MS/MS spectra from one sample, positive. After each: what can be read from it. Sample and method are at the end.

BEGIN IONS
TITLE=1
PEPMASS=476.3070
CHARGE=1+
89.0598 999 C4H9O2+
133.0859 802 C6H13O3+
177.1123 198 C8H17O4+
289.1070 101
317.1026 122
335.1127 102
363.1050 133
377.1221 165
381.1161 138
395.1341 189
405.1111 107
423.1248 216
441.1331 172
459.2783 127 C20H43O11+
END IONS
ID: Likely decaethylene glycol, OCCOCCOCCOCCOCCOCCOCCOCCOCCOCCO or a close isomer (C20H42O11, [M+NH4]+). Class: Organooxygen compounds. Retention 245 s.
Possible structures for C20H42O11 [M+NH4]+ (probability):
0.30 decaethylene glycol, OCCOCCOCCOCCOCCOCCOCCOCCOCCOCCO
0.70 something else

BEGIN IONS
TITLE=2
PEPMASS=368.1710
287.1279 455 C17H19O4+
305.1026 256 C16H17O6+
305.1393 298 C17H21O5+
315.1224 448 C18H19O5+
322.1295 252 C16H20NO6+
333.0964 319
333.1338 831 C18H21O6+
336.1070 360
336.1442 245 C17H22NO6+
350.1245 450
350.1624 385
351.1074 271
351.1458 999
368.1717 711 C18H26NO7+ precursor
END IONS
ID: Composition C18H26NO7+; not identified further. Retention 248 s.

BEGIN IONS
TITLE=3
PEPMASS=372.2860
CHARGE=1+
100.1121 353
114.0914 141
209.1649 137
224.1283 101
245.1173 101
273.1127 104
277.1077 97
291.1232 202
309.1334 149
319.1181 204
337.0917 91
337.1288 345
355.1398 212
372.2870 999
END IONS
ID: Ion formula probably C19H38N3O4+. Retention 251 s.

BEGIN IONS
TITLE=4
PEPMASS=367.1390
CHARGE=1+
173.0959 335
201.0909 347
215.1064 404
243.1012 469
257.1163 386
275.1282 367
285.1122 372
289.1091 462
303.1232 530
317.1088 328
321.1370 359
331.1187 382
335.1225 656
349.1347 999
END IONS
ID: Neutral losses: 2 H2O to 331.1187, CH2O2 + H2O to 303.1232. Retention 254 s.

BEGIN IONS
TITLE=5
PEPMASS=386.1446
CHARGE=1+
273.1119 311 C16H17O4+
287.1276 425
291.1223 249 C16H19O5+
305.1014 407 C16H17O6+
305.1379 614
315.1221 282
323.1121 423 C16H19O7+
323.1489 284
333.0964 268 C17H17O7+
333.1333 661
351.1069 594 C17H19O8+
351.1444 999
369.1173 440 C17H21O9+
369.1546 513
END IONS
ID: C17H24NO9+; most likely C17H20O9 as [M+NH4]+. No structure assigned. Retention 256 s.

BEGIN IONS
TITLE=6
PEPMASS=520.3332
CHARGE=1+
89.0598 999 C4H9O2+ (*CCOCCO)
95.0493 152 C6H7O+
109.0649 74 C7H9O+
111.0441 84 C6H7O2+
133.0858 685 C6H13O3+ (*CCOCCOCCO)
155.0704 83 C8H11O3+
167.0710 78 C9H11O3+
169.0494 74 C8H9O4+
177.1121 195 C8H17O4+ (*CCOCCOCCOCCO)
245.0806 87 C14H13O4+
439.1624 70
447.3456 74
485.1628 173
503.3054 70 C22H47O12+
END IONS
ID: [M+NH4]+ of C22H46O12, probably undecaethylene glycol, OCCOCCOCCOCCOCCOCCOCCOCCOCCOCCOCCO. Retention 257 s.
Possible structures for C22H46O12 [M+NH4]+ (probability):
0.75 undecaethylene glycol, OCCOCCOCCOCCOCCOCCOCCOCCOCCOCCOCCO
0.03 CCOC(O)COCCOCCOCCOCCOCCOCCOCCOCCOCCO
0.22 something else

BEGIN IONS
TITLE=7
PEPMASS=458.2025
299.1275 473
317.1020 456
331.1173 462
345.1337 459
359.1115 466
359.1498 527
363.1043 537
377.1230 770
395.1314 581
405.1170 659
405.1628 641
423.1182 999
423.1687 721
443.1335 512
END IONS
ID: Composition C21H32NO10+; not identified further. Retention 262 s.

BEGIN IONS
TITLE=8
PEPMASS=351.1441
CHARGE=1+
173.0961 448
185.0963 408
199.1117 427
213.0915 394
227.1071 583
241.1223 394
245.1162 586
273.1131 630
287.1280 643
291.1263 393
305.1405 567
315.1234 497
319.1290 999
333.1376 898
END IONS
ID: Neutral losses: 2 H2O to 315.1234, CH2O2 + H2O to 287.1280. Retention 275 s.

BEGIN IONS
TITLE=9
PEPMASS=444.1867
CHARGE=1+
257.1182 346
285.1122 417 C17H17O4+
289.1071 328
303.1225 407 C17H19O5+
313.1068 344 C18H17O5+
317.1389 329 C18H21O5+
331.1175 572 C18H19O6+
345.1333 472 C19H21O6+
349.1284 529 C18H21O7+
363.1441 655 C19H23O7+
377.1239 420 C19H21O8+
381.1583 348
391.1383 811 C20H23O8+
409.1519 999
END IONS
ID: Composition C20H30NO10+; not identified further. Retention 277 s.

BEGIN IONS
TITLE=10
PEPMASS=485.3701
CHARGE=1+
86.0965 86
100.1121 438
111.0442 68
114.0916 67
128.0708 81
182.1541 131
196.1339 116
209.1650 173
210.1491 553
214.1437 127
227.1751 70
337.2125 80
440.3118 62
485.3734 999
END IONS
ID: Neutral losses: C2H7N to 440.3118. Ranked ion formulas (unconfirmed): C25H49N4O5+ (score 0.71, explains 85%). Top candidate: [M+H]+ of C25H48N4O5. If C25H49N4O5+: assigned ions: 440.3118 C23H42N3O5+, 227.1751 C12H23N2O2+, 214.1437 C11H20NO3+, 210.1491 C12H20NO2+, 209.1650 C12H21N2O+, 196.1339 C11H18NO2+, 182.1541 C11H20NO+, 128.0708 C6H10NO2+, 114.0916 C6H12NO+, 111.0442 C6H7O2+, 100.1121 C6H14N+, 86.0965 C5H12N+. Retention 277 s.

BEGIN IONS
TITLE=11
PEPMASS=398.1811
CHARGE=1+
259.0963 326
287.0914 305 C16H15O5+
287.1278 312 C17H19O4+
301.1071 310 C17H17O5+
301.1432 364 C18H21O4+
305.1018 386 C16H17O6+
319.1173 579 C17H19O6+
319.1541 340 C18H23O5+
337.1282 543 C17H21O7+
347.1122 476
347.1497 515
365.1231 999
365.1607 612
383.1337 562
END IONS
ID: C19H28NO8+; most likely C19H24O8 as [M+NH4]+. No structure assigned. Retention 278 s.

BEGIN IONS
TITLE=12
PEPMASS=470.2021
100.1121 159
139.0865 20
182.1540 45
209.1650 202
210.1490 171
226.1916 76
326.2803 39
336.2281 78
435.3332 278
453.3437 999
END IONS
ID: Composition C22H32NO10+; not identified further. This scan alone may not settle the call. Some main peaks are unassigned, so the spectrum may be mixed. Retention 280 s.

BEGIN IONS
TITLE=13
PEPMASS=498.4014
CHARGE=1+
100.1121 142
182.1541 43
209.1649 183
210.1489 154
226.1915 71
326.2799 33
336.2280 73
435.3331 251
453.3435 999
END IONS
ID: Neutral losses: C2H7N to 453.3435. Low-mass fragments fit 100.1121 C6H14N+. Retention 281 s.

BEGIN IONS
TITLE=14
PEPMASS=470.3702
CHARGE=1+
100.1121 161 C6H14N+
182.1540 50 C11H20NO+
209.1649 200 C12H21N2O+
210.1490 170 C12H20NO2+
226.1915 72 C12H24N3O+
326.2805 35
336.2278 76
435.1743 25
435.3329 258 C24H43N4O3+
453.3435 999 C24H45N4O4+
END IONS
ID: [M+NH4]+ of C24H44N4O4; best candidate, uncertain: O=C1CCCCC(=O)NCCCCCCNC(=O)CCCCC(=O)NCCCCCCN1. Class: Lactams. Retention 281 s.
Possible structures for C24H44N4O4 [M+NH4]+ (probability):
0.68 O=C1CCCCC(=O)NCCCCCCNC(=O)CCCCC(=O)NCCCCCCN1
0.32 something else

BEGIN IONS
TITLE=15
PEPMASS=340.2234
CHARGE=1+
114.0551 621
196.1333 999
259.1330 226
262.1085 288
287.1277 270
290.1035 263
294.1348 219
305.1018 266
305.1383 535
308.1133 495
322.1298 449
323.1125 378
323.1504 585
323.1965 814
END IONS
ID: Ion formula probably C17H30N3O4+. This scan alone may not settle the call. Some main peaks are unassigned, so the spectrum may be mixed. Retention 283 s.

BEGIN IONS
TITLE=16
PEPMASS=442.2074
301.1067 312
315.1224 337 C18H19O5+
329.1018 325 C18H17O6+
343.1176 299 C19H19O6+
347.1125 349 C18H19O7+
361.1280 542 C19H21O7+
361.1656 303 C20H25O6+
375.1046 330
379.1379 444 C19H23O8+
389.1222 451
389.1603 422 C21H25O7+
407.1334 999
407.1725 404
425.1380 446
END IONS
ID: C21H32NO9+; most likely C21H28O9 as [M+NH4]+. No structure assigned. Retention 283 s.

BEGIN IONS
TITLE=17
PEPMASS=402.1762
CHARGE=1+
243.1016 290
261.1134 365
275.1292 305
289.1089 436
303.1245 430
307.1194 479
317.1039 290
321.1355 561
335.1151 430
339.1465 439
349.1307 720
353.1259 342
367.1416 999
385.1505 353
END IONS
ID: Composition C18H28NO9+; not identified further. This scan alone may not settle the call. Retention 284 s.

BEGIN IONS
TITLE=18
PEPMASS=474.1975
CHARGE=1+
273.1125 534
315.1227 584 C18H19O5+
333.1340 623 C18H21O6+
343.1180 719 C19H19O6+
361.0910 502 C18H17O8+
361.1288 887 C19H21O7+
375.1453 745 C20H23O7+
379.1420 643
389.1234 590 C20H21O8+
393.1098 555
393.1600 688
407.1356 639 C20H23O9+
421.1513 989 C21H25O9+
439.1658 999
END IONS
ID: C21H32NO11+; most likely C21H28O11 as [M+NH4]+. No structure assigned. Retention 284 s.

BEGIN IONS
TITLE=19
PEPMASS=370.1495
229.1225 294 C15H17O2+
261.1122 329 C15H17O4+
271.1329 305
275.0918 292 C15H15O5+
289.1070 490 C16H17O5+
289.1431 601
307.1173 559 C16H19O6+
307.1538 304
317.1015 309 C17H17O6+
317.1385 603
335.1121 839 C17H19O7+
335.1490 999
353.1228 714 C17H21O8+
353.1606 711
END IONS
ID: Composition C17H24NO8+; not identified further. Retention 286 s.

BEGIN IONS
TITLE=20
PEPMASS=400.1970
259.0964 369
287.1276 350 C17H19O4+
291.1227 359 C16H19O5+
301.1429 372 C18H21O4+
305.1017 463 C16H17O6+
305.1378 409 C17H21O5+
319.1175 630 C17H19O6+
319.1541 450 C18H23O5+
337.1280 677 C17H21O7+
347.1121 467
347.1494 639 C19H23O6+
365.1228 999
365.1604 897 C19H25O7+
383.1333 671
END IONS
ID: C19H30NO8+; most likely C19H26O8 as [M+NH4]+. No structure assigned. Retention 289 s.

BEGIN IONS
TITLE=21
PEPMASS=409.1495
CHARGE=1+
185.0961 322 C13H13O+
243.1017 383 C15H15O3+
257.1172 374 C16H17O3+
271.0973 330 C16H15O4+
271.1323 340 C17H19O3+
285.1125 433 C17H17O4+
299.1284 325 C18H19O4+
313.1071 391 C18H17O5+
331.1187 464 C18H19O6+
345.1349 454 C19H21O6+
373.1246 322
377.1266 450
391.1358 532
409.1500 999 C20H25O9+ precursor
END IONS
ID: C20H25O9+; most likely C20H24O9 as [M+H]+. No structure assigned. Retention 293 s.

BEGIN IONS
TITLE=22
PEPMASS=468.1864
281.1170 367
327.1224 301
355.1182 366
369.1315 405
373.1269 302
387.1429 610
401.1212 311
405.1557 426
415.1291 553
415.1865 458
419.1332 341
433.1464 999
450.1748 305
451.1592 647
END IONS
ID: Reads as metal adduct ion. Retention 297 s.

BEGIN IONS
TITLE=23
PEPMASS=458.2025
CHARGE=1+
299.1274 477 C18H19O4+
317.1383 441 C18H21O5+
331.1175 460 C18H19O6+
345.1339 701 C19H21O6+
359.1495 586 C20H23O6+
363.1071 481 C18H19O8+
363.1451 491 C19H23O7+
377.1217 504 C19H21O8+
377.1603 710 C20H25O7+
391.1426 524
395.1280 477
405.1580 845
423.1240 561
423.1736 999
END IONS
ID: Composition C21H32NO10+; not identified further. Retention 297 s.

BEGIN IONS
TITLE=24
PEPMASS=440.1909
281.1168 290 C18H17O3+
299.1276 304 C18H19O4+
313.1432 354 C19H21O4+
327.1223 369 C19H19O5+
341.1387 443 C20H21O5+
345.1341 417 C19H21O6+
359.1496 611 C20H23O6+
373.1300 312 C20H21O7+
377.1624 455
387.1428 600 C21H23O7+
391.1440 291
405.1157 337
405.1574 999
423.1718 604
END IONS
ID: C21H30NO9+; most likely C21H26O9 as [M+NH4]+. No structure assigned. Retention 299 s.

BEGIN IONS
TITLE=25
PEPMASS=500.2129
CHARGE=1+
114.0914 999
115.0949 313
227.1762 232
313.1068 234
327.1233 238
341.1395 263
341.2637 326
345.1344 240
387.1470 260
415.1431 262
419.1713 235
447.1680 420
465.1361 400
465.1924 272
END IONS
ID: Composition C23H34NO11+; not identified further. Retention 299 s.

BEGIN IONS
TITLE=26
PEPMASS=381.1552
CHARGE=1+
173.0959 423 C12H13O+
215.1065 598 C14H15O2+
229.1223 492 C15H17O2+
243.1016 534 C15H15O3+
257.1171 663 C16H17O3+
271.1326 429 C17H19O3+
275.1288 488 C16H19O4+
285.1131 619 C17H17O4+
299.1285 478 C18H19O4+
303.1248 673
317.1398 762 C18H21O5+
345.1351 502 C19H21O6+
363.1480 869
381.1590 999
END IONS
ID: C19H25O8+; most likely C19H24O8 as [M+H]+. No structure assigned. Retention 300 s.

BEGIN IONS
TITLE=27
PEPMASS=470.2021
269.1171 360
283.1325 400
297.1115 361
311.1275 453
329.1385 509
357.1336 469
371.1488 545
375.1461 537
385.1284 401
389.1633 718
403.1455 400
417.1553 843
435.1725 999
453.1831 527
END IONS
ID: Composition C22H32NO10+; not identified further. Retention 301 s.

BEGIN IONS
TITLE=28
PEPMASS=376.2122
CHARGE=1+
107.0856 56 C8H11+
206.1176 172 C12H16NO2+
235.0949 46
263.0907 41 C14H15O5+
281.1020 76
295.1176 64
299.1119 40
309.0957 40
313.1268 57
323.1121 47
332.2227 43 C20H30NO3+
341.1231 78
358.2032 83 C21H28NO4+
376.2116 999 C21H30NO5+ precursor
END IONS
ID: C21H30NO5+; most likely C21H29NO5 as [M+H]+. No structure assigned. Retention 301 s.

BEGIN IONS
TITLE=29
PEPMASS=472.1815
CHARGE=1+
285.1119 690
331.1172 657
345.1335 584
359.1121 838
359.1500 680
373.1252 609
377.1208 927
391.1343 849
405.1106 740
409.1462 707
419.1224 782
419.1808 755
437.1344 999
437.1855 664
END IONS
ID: Composition C21H30NO11+; not identified further. Retention 305 s.

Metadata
Source given for the study: environmental samples
MS platform: Q Exactive
Material: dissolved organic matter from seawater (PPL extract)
Extract: solid phase extraction (PPL), methanol
Method: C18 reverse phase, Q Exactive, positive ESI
Data set: Lab ETNP 2017 and 2018
MassIVE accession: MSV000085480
